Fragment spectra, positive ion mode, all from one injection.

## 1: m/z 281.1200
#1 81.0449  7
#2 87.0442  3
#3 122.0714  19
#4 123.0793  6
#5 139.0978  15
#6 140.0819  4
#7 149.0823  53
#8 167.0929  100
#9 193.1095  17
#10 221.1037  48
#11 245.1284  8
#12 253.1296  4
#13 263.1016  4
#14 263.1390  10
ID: Low-mass fragments fit 167.0929 C7H11N4O+, 149.0823 C7H9N4+, 139.0978 C6H11N4+, 122.0714 C6H8N3+, 81.0449 C4H5N2+. Retention 2.6 min.

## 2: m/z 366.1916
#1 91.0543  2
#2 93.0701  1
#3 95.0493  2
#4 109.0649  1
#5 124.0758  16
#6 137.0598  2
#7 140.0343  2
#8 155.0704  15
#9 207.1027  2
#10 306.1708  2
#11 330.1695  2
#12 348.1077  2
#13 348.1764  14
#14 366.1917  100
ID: Best ion formula, uncertain: C19H28NO6+. Estimated probability 0.65. Retention 3.0 min.
Assigned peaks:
91.0543 C7H7+
93.0701 C7H9+
95.0493 C6H7O+
109.0649 C7H9O+
124.0758 C7H10NO+
137.0598 C8H9O2+
140.0343 C6H6NO3+
155.0704 C8H11O3+
207.1027 C12H15O3+
306.1708 C17H24NO4+ (C2H4O2 lost)
330.1695 C19H24NO4+ (2 H2O lost)
366.1917 precursor

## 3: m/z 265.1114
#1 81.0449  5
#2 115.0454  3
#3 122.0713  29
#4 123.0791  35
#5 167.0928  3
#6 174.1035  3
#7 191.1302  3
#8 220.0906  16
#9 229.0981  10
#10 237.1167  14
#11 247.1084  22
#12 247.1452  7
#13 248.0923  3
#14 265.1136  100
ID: Losses from the precursor: CO to 237.1167, CH3NO to 220.0906. Low-mass fragments fit 167.0928 C7H11N4O+, 122.0713 C6H8N3+, 81.0449 C4H5N2+. Retention 2.8 min.

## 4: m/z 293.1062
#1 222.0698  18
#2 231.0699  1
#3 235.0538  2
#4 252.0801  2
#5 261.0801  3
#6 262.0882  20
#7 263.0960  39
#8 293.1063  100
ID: Losses from the precursor: CH2O to 263.0960. Ranked ion formulas (unconfirmed): C13H17N4O2S+ 0.19. Retention 2.5 min.

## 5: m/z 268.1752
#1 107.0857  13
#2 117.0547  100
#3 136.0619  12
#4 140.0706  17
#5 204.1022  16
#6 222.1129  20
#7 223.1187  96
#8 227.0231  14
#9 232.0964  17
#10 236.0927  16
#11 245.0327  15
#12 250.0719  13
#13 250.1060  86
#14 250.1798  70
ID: The ion is C11H26NO6+. This scan alone may not settle the call. Retention 2.8 min.

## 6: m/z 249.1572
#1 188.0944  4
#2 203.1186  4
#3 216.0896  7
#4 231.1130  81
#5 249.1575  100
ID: The ion is C12H22N2NaO2+. This ion alone may not settle the call. Retention 2.9 min.

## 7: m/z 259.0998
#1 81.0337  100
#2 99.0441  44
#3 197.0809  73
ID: Ranked ion formulas (unconfirmed): C12H19O4S+ 0.87. Under C12H19O4S+: peaks explained: 197.0809 C10H13O4+, 99.0441 C5H7O2+, 81.0337 C5H5O+. Retention 2.7 min.

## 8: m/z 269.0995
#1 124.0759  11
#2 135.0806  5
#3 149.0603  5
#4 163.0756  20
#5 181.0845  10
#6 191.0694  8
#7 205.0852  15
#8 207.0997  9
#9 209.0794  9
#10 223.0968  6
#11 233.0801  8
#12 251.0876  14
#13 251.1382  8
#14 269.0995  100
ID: Likely formula C11H18O6 ([M+Na]+, ion C11H18NaO6+). Retention 2.9 min.

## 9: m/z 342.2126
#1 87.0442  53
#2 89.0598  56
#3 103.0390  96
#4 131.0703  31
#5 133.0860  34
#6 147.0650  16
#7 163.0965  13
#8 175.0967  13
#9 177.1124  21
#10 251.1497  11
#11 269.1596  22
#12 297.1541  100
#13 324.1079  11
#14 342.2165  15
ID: [M+NH4]+ of C14H28O8; a weak lead is CCOC(=O)COCCOCCOCCOCCOCCO or something close to it. Estimated probability 0.51. Retention 2.9 min.
Assigned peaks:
87.0442 C4H7O2+
89.0598 C4H9O2+
103.0390 C4H7O3+
131.0703 C6H11O3+
133.0860 C6H13O3+
147.0650 C6H11O4+
163.0965 C7H15O4+
175.0967 C8H15O4+
177.1124 C8H17O4+
251.1497 C11H23O6+ (C3H9NO2 lost)
269.1596 C11H25O7+ (C3H7NO lost)
297.1541 C12H25O8+ (C2H7N lost)
342.2165 precursor
Chance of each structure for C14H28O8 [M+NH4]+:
CCOC(=O)COCCOCCOCCOCCOCCO (42%)
something else (58%)

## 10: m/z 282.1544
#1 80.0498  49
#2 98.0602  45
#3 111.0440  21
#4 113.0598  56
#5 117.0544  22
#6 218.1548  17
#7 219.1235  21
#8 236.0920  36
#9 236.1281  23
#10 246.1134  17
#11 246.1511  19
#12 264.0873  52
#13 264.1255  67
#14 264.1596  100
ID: Low-mass fragments fit 117.0544 C5H9O3+, 80.0498 C5H6N+. Retention 2.9 min.

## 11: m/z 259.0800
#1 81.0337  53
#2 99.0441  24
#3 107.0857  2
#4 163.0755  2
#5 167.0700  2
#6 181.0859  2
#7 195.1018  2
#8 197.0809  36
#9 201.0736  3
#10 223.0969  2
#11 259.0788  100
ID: Low-mass fragments fit 99.0441 C5H7O2+, 81.0337 C5H5O+. Retention 2.8 min.

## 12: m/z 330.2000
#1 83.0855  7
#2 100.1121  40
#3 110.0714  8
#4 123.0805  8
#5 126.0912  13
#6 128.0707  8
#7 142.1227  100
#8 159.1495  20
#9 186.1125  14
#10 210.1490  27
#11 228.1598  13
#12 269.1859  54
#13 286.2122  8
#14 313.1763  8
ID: Low-mass fragments fit 159.1495 C8H19N2O+, 142.1227 C8H16NO+, 128.0707 C6H10NO2+, 126.0912 C7H12NO+, 123.0805 C8H11O+, 110.0714 C5H8N3+, 100.1121 C6H14N+, 83.0855 C6H11+. Retention 3.1 min.

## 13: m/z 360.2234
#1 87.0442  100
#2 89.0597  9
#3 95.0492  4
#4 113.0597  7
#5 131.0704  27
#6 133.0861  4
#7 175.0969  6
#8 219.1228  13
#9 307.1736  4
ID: Best ion formula, uncertain: C14H34NO9+. This ion alone may not settle the call. Estimated probability 0.68. Retention 2.9 min.
Assigned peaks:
87.0442 C4H7O2+
89.0597 C4H9O2+
113.0597 C6H9O2+
131.0704 C6H11O3+
175.0969 C8H15O4+

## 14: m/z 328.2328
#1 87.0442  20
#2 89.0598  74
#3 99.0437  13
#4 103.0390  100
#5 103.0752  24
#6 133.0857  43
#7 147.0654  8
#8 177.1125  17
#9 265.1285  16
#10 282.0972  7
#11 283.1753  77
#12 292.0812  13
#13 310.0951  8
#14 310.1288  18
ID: Likely formula C14H30O7 ([M+NH4]+, ion C14H34NO7+). Class: Organooxygen compounds. Estimated probability 0.89. Retention 2.9 min.
Assigned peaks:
87.0442 C4H7O2+
89.0598 C4H9O2+
99.0437 C5H7O2+
103.0390 C4H7O3+
103.0752 C5H11O2+
133.0857 C6H13O3+
147.0654 C6H11O4+
177.1125 C8H17O4+
283.1753 C12H27O7+ (C2H7N lost)

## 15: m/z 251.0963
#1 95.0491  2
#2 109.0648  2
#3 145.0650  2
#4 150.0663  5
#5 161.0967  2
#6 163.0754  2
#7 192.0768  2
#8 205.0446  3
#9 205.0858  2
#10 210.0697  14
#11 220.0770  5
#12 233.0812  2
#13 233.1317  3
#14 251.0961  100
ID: Low-mass fragments fit 109.0648 C7H9O+, 95.0491 C6H7O+. Retention 3.2 min.

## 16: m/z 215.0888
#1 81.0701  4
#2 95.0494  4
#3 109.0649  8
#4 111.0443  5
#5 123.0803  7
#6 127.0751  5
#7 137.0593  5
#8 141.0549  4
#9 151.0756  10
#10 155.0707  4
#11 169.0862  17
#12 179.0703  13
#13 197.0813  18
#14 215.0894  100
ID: Best ion formula, uncertain: C8H16NaO5+. This scan alone may not settle the call. Retention 2.7 min.

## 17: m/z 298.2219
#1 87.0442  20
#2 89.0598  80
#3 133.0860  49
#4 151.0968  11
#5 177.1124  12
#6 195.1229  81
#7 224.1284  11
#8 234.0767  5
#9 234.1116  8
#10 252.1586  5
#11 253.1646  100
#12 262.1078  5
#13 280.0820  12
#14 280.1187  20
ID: Likely formula C13H28O6 ([M+NH4]+, ion C13H32NO6+). Class: Organooxygen compounds. Estimated probability 0.89. Retention 3.0 min.
Assigned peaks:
87.0442 C4H7O2+
89.0598 C4H9O2+
133.0860 C6H13O3+
151.0968 C6H15O4+
195.1229 C8H19O5+
253.1646 C11H25O6+ (C2H7N lost)

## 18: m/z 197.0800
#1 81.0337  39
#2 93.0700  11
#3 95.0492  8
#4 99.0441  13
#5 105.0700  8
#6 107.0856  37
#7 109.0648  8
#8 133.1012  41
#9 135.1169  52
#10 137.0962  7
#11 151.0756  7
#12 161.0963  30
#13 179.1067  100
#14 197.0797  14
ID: Low-mass fragments fit 151.0756 C9H11O2+, 137.0962 C9H13O+, 109.0648 C7H9O+, 107.0856 C8H11+, 105.0700 C8H9+, 99.0441 C5H7O2+, 95.0492 C6H7O+, 93.0700 C7H9+, 81.0337 C5H5O+. Retention 2.8 min.

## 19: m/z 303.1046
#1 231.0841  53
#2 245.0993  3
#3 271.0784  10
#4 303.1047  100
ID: Losses from the precursor: CH4O to 271.0784. Ranked ion formulas (unconfirmed): C17H19O3S+ 0.13. Retention 3.1 min.

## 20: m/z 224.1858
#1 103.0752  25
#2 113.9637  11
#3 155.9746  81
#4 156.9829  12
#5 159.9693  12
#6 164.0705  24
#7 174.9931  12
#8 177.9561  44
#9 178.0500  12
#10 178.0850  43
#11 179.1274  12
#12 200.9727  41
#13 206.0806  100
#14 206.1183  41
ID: Best ion formula, uncertain: C10H26NO4+. This spectrum alone may not be enough to confirm it. Retention 2.5 min.

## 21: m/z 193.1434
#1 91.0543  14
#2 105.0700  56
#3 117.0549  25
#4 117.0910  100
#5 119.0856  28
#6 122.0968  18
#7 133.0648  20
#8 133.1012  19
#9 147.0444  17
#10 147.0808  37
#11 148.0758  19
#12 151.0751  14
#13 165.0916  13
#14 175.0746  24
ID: Likely formula C9H20O4 ([M+H]+, ion C9H21O4+). Retention 3.3 min.

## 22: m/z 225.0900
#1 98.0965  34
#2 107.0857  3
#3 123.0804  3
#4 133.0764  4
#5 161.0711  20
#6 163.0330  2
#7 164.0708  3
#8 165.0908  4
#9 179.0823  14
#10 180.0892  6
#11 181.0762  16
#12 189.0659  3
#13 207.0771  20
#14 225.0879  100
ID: Likely formula C10H12N2O4 ([M+H]+, ion C10H13N2O4+). Estimated probability 0.71. Retention 3.0 min.
Assigned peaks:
107.0857 C8H11+
123.0804 C8H11O+
133.0764 C8H9N2+ (C2H4O4 lost)
161.0711 C9H9N2O+ (CH2O2 + H2O lost)
164.0708 C9H10NO2+ (CH3NO2 lost)
179.0823 C9H11N2O2+ (CH2O2 lost)
180.0892 C9H12N2O2+•
189.0659 C10H9N2O2+ (2 H2O lost)
207.0771 C10H11N2O3+ (H2O lost)
225.0879 precursor

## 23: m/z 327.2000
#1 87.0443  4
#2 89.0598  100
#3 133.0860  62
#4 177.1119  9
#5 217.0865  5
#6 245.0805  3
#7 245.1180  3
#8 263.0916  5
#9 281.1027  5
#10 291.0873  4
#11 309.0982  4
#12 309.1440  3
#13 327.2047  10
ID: [M+H]+ of C14H30O8; a weak lead is heptaethylene glycol, OCCOCCOCCOCCOCCOCCOCCO or something close to it. Estimated probability 0.70. Retention 3.2 min.
Assigned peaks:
89.0598 C4H9O2+
133.0860 C6H13O3+
177.1119 C8H17O4+
327.2047 precursor
Chance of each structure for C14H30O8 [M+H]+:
heptaethylene glycol, OCCOCCOCCOCCOCCOCCOCCO (14%)
something else (86%)

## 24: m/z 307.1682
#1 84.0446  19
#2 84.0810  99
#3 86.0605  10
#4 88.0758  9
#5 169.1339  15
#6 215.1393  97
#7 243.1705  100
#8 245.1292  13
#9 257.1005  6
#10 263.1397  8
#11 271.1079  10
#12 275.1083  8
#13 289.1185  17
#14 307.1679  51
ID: Low-mass fragments fit 169.1339 C9H17N2O+, 88.0758 C4H10NO+, 86.0605 C4H8NO+, 84.0810 C5H10N+, 84.0446 C4H6NO+. Ranked ion formulas (unconfirmed): C13H27N2O4S+ 0.26. Retention 2.6 min.

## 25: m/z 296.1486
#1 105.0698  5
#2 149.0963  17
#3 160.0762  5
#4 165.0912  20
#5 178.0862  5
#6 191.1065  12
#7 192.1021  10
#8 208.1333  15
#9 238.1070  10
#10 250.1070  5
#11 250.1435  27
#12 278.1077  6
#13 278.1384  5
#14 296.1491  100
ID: Likely formula C15H21NO5 ([M+H]+, ion C15H22NO5+). Estimated probability 0.90. Retention 3.2 min.
Assigned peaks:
105.0698 C8H9+
149.0963 C10H13O+
160.0762 C10H10NO+
165.0912 C10H13O2+
178.0862 C10H12NO2+
191.1065 C12H15O2+
192.1021 C11H14NO2+
208.1333 C12H18NO2+ (C3H4O3 lost)
238.1070 C12H16NO4+ (C3H6O lost)
250.1070 C13H16NO4+ (C2H6O lost)
250.1435 C14H20NO3+ (CH2O2 lost)
278.1384 C15H20NO4+ (H2O lost)
296.1491 precursor

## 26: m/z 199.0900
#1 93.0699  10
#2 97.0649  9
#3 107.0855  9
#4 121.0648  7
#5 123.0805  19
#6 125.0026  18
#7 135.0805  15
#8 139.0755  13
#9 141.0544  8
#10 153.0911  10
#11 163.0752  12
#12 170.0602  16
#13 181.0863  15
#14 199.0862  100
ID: Low-mass fragments fit 135.0805 C9H11O+, 123.0805 C8H11O+, 121.0648 C8H9O+, 107.0855 C8H11+, 97.0649 C6H9O+, 93.0699 C7H9+. Retention 3.1 min.

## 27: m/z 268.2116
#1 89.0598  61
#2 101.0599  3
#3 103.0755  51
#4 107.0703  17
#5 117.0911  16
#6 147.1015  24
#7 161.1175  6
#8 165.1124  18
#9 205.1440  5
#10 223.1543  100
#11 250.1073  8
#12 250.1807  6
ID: Likely formula C12H26O5 ([M+NH4]+, ion C12H30NO5+). Class: Organooxygen compounds. Estimated probability 0.88. Retention 3.2 min.
Assigned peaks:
89.0598 C4H9O2+
103.0755 C5H11O2+
107.0703 C4H11O3+
117.0911 C6H13O2+
147.1015 C7H15O3+
165.1124 C7H17O4+
205.1440 C10H21O4+ (C2H9NO lost)
223.1543 C10H23O5+ (C2H7N lost)

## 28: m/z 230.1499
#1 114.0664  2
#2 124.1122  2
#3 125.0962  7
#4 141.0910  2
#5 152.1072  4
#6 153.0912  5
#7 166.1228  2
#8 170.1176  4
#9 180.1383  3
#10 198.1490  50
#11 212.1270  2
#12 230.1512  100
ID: Low-mass fragments fit 170.1176 C9H16NO2+, 153.0912 C9H13O2+, 152.1072 C9H14NO+, 125.0962 C8H13O+. Retention 2.8 min.

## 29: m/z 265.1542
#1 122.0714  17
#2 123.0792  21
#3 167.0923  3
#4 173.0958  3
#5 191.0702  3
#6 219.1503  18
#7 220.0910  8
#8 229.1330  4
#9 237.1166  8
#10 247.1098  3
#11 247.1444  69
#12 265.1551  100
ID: Best ion formula, uncertain: C14H21N2O3+. Estimated probability 0.69. Retention 3.1 min.
Assigned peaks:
191.0702 C11H11O3+ (C3H10N2 lost)
219.1503 C13H19N2O+ (CH2O2 lost)
229.1330 C14H17N2O+ (2 H2O lost)
247.1444 C14H19N2O2+ (H2O lost)
265.1551 precursor

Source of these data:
Organism: Pseudo-nitzschia subpacifica
Mass spectrometer: Q-Exactive
Material: culture dissolved organic matter
Extract: unfiltered
Project: Pseudonitzschia Metabolomes
Tags: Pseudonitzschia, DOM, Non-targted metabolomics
